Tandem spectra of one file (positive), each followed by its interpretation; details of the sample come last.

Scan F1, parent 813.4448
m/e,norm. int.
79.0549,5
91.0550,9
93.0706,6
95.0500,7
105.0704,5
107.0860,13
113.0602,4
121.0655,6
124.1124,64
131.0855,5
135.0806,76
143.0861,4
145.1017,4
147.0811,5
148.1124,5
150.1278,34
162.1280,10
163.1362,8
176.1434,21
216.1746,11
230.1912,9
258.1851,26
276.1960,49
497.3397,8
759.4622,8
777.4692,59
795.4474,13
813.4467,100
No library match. No formula scored well. Losses from the precursor: HCl to 777.4692. Low-mass fragments fit 162.1280 C11H16N+, 150.1278 C10H16N+, 148.1124 C10H14N+, 143.0861 C11H11+, 135.0806 C9H11O+, 131.0855 C10H11+, 124.1124 C8H14N+, 121.0655 C8H9O+, 113.0602 C6H9O2+, 107.0860 C8H11+, 105.0704 C8H9+, 95.0500 C6H7O+, 93.0706 C7H9+, 91.0550 C7H7+, 79.0549 C6H7+. RT 7.9 min.

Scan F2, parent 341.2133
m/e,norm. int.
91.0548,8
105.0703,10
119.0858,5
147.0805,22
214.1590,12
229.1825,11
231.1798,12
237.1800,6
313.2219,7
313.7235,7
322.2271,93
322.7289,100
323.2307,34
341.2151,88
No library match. No formula scored well. Low-mass fragments fit 119.0858 C9H11+, 105.0703 C8H9+, 91.0548 C7H7+. RT 7.8 min.

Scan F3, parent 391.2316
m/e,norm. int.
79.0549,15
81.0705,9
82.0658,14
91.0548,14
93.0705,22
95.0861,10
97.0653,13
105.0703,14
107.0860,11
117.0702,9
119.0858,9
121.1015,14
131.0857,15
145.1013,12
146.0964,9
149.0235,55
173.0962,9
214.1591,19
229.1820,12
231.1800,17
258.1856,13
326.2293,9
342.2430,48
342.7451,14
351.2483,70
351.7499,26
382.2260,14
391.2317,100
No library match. No formula scored well. Low-mass fragments fit 149.0235 C8H5O3+, 131.0857 C10H11+, 121.1015 C9H13+, 119.0858 C9H11+, 117.0702 C9H9+, 107.0860 C8H11+, 105.0703 C8H9+, 97.0653 C6H9O+, 95.0861 C7H11+, 93.0705 C7H9+, 91.0548 C7H7+, 82.0658 C5H8N+, 81.0705 C6H9+, 79.0549 C6H7+. RT 7.8 min.

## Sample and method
Source given for the study: environmental samples
Mass spectrometer: Q Exactive
Preparation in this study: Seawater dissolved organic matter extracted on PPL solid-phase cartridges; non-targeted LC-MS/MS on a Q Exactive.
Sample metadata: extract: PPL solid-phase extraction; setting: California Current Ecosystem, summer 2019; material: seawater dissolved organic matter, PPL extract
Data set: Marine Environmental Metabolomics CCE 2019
